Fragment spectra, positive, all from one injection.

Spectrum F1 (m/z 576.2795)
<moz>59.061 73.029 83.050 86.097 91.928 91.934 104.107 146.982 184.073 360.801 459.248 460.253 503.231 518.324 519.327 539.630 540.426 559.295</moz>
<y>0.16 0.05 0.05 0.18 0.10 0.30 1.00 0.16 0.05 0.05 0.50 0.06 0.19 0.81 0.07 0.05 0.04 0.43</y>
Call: Fragments with one fitting formula: 104.107 C5H14NO+, 86.097 C5H12N+, 73.029 C3H5O2+, 59.061 C2H7N2+. Observed at 4.0 min.

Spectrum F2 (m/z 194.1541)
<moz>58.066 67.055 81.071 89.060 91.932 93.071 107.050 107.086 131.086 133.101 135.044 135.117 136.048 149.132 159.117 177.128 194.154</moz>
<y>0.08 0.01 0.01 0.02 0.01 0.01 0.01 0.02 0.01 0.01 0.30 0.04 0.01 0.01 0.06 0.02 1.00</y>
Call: C12H20NO+; most likely C12H19NO as [M+H]+. No structure assigned. Observed at 3.9 min.

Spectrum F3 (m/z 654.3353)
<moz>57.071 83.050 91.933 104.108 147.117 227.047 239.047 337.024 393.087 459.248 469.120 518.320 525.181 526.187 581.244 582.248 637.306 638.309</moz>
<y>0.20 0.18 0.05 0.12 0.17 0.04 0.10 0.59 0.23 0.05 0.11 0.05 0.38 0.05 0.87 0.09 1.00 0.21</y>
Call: Ion formula probably C33H54NO8P2+. Observed at 4.0 min.
Chance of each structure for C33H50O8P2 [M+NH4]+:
- 0.51 CC(C)(C)c1ccc(OP2(=O)OCC3(CO2)COP(=O)(Oc2ccc(C(C)(C)C)cc2C(C)(C)C)OC3)c(C(C)(C)C)c1
- 0.49 none of these
Peak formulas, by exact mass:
- 57.071 C4H9+
- 83.050 C5H7O+
- 147.117 C11H15+
- 227.047 C10H12O4P+
- 393.087 C15H23O8P2+
- 469.120 C21H27O8P2+
- 518.320 C26H50NO5P2+
- 525.181 C25H35O8P2+
- 581.244 C29H43O8P2+ (C4H11N lost)
- 637.306 C33H51O8P2+ (NH3 lost)

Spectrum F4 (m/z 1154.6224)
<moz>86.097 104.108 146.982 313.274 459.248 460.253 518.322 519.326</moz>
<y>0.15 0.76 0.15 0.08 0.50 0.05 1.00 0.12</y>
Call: Fragments with one fitting formula: 104.108 C5H14NO+, 86.097 C5H12N+. Observed at 4.1 min.

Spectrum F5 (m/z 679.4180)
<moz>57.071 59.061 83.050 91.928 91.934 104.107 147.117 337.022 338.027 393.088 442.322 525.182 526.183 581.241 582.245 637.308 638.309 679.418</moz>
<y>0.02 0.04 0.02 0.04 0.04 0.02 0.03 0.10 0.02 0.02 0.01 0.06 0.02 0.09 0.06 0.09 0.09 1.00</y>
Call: Composition C39H60NaO8+; not identified further. This ion alone may not settle the call. Observed at 4.2 min.

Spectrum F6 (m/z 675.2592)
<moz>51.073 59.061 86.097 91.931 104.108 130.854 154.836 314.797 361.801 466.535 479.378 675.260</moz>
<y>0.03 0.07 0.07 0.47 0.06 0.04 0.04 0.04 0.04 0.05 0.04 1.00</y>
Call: Fragments with one fitting formula: 104.108 C5H14NO+, 86.097 C5H12N+, 59.061 C2H7N2+. Observed at 4.1 min.

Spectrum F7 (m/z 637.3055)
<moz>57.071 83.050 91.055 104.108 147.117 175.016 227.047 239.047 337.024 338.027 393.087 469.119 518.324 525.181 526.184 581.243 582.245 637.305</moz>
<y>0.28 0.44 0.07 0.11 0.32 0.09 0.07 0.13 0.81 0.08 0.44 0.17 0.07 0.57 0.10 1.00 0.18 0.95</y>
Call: Ion formula probably C33H51O8P2+. Observed at 4.0 min.
Peak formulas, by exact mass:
- 57.071 C4H9+
- 83.050 C5H7O+
- 91.055 C7H7+
- 147.117 C11H15+
- 175.016 C6H8O4P+
- 227.047 C10H12O4P+
- 393.087 C15H23O8P2+
- 469.119 C21H27O8P2+
- 525.181 C25H35O8P2+
- 581.243 C29H43O8P2+ (C4H8 lost)
- 637.305 C33H51O8P2+ precursor

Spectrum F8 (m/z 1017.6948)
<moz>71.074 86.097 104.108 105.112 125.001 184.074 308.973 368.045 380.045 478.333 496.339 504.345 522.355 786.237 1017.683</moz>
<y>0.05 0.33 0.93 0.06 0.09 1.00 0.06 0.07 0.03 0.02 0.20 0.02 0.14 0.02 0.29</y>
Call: Fragments with one fitting formula: 104.108 C5H14NO+, 86.097 C5H12N+. Observed at 4.0 min.

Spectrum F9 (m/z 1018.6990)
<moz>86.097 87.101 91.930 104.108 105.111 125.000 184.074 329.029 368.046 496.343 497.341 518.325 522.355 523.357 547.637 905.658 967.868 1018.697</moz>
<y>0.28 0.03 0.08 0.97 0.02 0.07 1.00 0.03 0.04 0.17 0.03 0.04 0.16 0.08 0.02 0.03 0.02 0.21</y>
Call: Fragments with one fitting formula: 104.108 C5H14NO+, 86.097 C5H12N+. Observed at 4.0 min.

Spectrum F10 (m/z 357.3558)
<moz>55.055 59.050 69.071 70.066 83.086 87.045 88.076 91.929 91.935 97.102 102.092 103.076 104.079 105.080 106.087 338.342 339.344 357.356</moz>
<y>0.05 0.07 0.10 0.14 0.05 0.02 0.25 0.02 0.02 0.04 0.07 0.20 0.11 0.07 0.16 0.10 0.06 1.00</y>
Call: Fragments with one fitting formula: 106.087 C4H12NO2+, 97.102 C7H13+, 88.076 C4H10NO+, 87.045 C4H7O2+, 83.086 C6H11+, 70.066 C4H8N+, 69.071 C5H9+, 59.050 C3H7O+, 55.055 C4H7+. Observed at 4.0 min.

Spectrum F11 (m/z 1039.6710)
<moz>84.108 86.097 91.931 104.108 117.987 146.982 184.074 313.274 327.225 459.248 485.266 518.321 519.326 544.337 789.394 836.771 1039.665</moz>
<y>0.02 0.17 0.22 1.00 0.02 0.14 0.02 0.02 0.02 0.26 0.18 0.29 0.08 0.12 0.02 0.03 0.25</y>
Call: Likely the lipid LPC 18:2 (C26H50NO7P, [2M+H]+). This ion alone may not settle the call. Observed at 4.0 min.
Peak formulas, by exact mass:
- 86.097 C5H12N+
- 104.108 C5H14NO+
- 1039.665 C52H101N2O14P2+ precursor

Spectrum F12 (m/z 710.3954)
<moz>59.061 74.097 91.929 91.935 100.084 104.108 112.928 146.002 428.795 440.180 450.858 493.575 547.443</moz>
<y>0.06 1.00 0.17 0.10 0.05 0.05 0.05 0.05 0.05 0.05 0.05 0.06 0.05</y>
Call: Fragments with one fitting formula: 74.097 C4H12N+, 59.061 C2H7N2+. Observed at 4.2 min.

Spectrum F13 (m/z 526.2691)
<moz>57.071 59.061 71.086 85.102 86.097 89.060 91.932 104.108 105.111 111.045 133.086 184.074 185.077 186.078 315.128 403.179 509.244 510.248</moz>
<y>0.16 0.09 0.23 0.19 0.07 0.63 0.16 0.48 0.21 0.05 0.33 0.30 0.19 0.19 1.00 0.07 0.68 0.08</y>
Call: Mass differences fit NH3 to 509.244. Fragments with one fitting formula: 104.108 C5H14NO+, 89.060 C4H9O2+, 86.097 C5H12N+, 85.102 C6H13+, 71.086 C5H11+, 59.061 C2H7N2+, 57.071 C4H9+. Observed at 4.1 min.

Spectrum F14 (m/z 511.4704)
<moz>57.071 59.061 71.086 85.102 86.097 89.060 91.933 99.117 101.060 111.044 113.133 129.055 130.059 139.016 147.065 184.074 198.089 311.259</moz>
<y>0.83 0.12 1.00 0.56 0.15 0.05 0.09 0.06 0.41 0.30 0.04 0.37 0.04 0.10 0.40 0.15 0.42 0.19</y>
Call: Fragments with one fitting formula: 99.117 C7H15+, 86.097 C5H12N+, 85.102 C6H13+, 71.086 C5H11+, 59.061 C2H7N2+, 57.071 C4H9+. Observed at 4.0 min.

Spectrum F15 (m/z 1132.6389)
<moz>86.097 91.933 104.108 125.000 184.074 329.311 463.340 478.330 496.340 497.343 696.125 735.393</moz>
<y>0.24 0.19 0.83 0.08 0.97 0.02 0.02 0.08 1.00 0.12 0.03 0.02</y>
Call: Fragments with one fitting formula: 104.108 C5H14NO+, 86.097 C5H12N+. Observed at 4.1 min.

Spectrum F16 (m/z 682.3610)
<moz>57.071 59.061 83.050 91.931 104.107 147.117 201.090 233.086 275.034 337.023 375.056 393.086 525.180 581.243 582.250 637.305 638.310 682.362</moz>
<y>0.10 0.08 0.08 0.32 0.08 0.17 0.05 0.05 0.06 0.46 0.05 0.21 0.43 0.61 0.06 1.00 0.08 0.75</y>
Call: Mass differences fit C2H7N to 637.305. Fragments with one fitting formula: 104.107 C5H14NO+, 59.061 C2H7N2+, 57.071 C4H9+. Observed at 4.1 min.

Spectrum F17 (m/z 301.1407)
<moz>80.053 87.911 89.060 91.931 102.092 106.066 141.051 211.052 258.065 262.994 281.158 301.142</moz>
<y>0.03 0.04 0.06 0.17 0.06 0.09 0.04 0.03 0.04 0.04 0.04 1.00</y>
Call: Fragments with one fitting formula: 106.066 C7H8N+, 89.060 C4H9O2+. Observed at 4.0 min.

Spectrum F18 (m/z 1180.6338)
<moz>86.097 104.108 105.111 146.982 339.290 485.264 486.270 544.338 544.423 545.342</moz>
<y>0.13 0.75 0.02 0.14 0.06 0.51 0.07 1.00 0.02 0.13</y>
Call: Fragments with one fitting formula: 104.108 C5H14NO+, 86.097 C5H12N+. Observed at 4.1 min.

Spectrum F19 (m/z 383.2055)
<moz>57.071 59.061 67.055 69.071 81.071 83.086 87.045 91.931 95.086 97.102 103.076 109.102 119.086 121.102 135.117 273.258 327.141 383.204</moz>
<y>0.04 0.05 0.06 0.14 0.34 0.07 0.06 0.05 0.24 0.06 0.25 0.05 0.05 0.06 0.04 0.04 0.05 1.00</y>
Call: Likely Tributyl citrate, CCCCOC(=O)CC(O)(CC(=O)OCCCC)C(=O)OCCCC (C18H32O7, [M+Na]+). A better scan would help confirm this. Observed at 3.9 min.
Chance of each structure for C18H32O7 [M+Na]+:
- 0.71 Tributyl citrate, CCCCOC(=O)CC(O)(CC(=O)OCCCC)C(=O)OCCCC
- 0.29 none of these
Peak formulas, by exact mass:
- 57.071 C4H9+ from *CCCC
- 67.055 C5H7+
- 69.071 C5H9+
- 81.071 C6H9+
- 83.086 C6H11+
- 87.045 C4H7O2+
- 95.086 C7H11+
- 97.102 C7H13+
- 103.076 C5H11O2+ from *C(=O)OCCCC
- 109.102 C8H13+
- 119.086 C9H11+
- 121.102 C9H13+
- 135.117 C10H15+
- 327.141 C14H24NaO7+ (C4H8 lost)
- 383.204 C18H32NaO7+ precursor

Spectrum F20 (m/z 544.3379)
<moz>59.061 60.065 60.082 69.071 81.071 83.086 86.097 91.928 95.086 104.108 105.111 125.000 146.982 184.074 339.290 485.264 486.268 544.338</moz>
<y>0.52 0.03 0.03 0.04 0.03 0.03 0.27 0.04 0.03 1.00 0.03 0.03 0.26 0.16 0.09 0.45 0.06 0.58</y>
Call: C26H52NNaO7P+; most likely C26H52NO7P as [M+Na]+. No structure assigned. Likely class: Glycerophospholipids. Observed at 4.0 min.
Peak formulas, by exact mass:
- 69.071 C5H9+
- 86.097 C5H12N+
- 104.108 C5H14NO+
- 146.982 C2H5NaO4P+
- 485.264 C23H43NaO7P+ (C3H9N lost)
- 544.338 C26H52NNaO7P+ precursor

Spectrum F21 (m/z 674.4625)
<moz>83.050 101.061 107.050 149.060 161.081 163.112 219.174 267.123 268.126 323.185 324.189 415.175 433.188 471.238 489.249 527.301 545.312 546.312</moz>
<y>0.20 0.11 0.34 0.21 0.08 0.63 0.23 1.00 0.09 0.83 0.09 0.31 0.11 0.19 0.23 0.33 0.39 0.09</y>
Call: Likely CC(C)(C)c1cc(CCC(=O)OCC(CO)(CO)COC(=O)CCc2cc(C(C)(C)C)c(O)c(C(C)(C)C)c2)cc(C(C)(C)C)c1O (C39H60O8, [M+NH4]+). Likely class: Benzene and substituted derivatives. Observed at 4.2 min.
Chance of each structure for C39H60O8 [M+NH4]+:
- 0.76 CC(C)(C)c1cc(CCC(=O)OCC(CO)(CO)COC(=O)CCc2cc(C(C)(C)C)c(O)c(C(C)(C)C)c2)cc(C(C)(C)C)c1O
- 0.24 none of these
Peak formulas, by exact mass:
- 83.050 C5H7O+
- 101.061 C5H9O2+
- 107.050 C7H7O+ hydroxybenzyl
- 149.060 C9H9O2+
- 161.081 C7H13O4+
- 163.112 C11H15O+
- 219.174 C15H23O+ from *Cc1cc(C(C)(C)C)c(O)c(C(C)(C)C)c1
- 267.123 C14H19O5+
- 323.185 C18H27O5+
- 433.188 C23H29O8+
- 489.249 C27H37O8+
- 545.312 C31H45O8+

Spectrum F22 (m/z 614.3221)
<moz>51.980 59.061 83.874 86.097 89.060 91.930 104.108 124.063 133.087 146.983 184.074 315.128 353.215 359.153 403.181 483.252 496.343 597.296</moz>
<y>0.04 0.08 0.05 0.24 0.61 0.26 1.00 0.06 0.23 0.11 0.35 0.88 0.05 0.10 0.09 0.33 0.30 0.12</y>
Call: Mass differences fit NH3 to 597.296. Fragments with one fitting formula: 104.108 C5H14NO+, 89.060 C4H9O2+, 86.097 C5H12N+, 59.061 C2H7N2+. Observed at 3.9 min.

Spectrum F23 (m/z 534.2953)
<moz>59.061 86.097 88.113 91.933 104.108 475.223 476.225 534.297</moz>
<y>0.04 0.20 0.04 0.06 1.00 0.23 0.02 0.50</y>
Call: Likely the lipid LPC 16:0 (C24H50NO7P, [M+K]+). Observed at 4.0 min.
Peak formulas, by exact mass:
- 86.097 C5H12N+
- 104.108 C5H14NO+
- 475.223 C21H41KO7P+ (C3H9N lost)
- 534.297 C24H50KNO7P+ precursor

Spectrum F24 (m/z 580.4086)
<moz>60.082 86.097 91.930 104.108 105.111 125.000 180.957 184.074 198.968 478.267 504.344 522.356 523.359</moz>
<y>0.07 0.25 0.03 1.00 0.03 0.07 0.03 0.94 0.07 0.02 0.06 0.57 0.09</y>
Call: Ion formula probably C28H59N3O7P+. Likely class: Glycerophospholipids. Observed at 4.0 min.
Peak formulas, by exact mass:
- 60.082 C3H10N+
- 86.097 C5H12N+
- 104.108 C5H14NO+
- 125.000 C2H6O4P+
- 504.344 C26H51NO6P+ (C2H8N2O lost)
- 522.356 C26H53NO7P+ (C2H6N2 lost)

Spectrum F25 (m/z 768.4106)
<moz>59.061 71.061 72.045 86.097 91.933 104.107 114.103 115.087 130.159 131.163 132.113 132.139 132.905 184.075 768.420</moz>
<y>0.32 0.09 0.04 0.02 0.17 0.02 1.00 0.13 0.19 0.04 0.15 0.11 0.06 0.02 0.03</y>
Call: Fragments with one fitting formula: 132.139 C7H18NO+, 132.113 C5H14N3O+, 130.159 C8H20N+, 115.087 C5H11N2O+, 71.061 C3H7N2+, 59.061 C2H7N2+. Observed at 4.1 min.

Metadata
Organism: Homo sapiens
MS platform: Q-Exactive
Preparation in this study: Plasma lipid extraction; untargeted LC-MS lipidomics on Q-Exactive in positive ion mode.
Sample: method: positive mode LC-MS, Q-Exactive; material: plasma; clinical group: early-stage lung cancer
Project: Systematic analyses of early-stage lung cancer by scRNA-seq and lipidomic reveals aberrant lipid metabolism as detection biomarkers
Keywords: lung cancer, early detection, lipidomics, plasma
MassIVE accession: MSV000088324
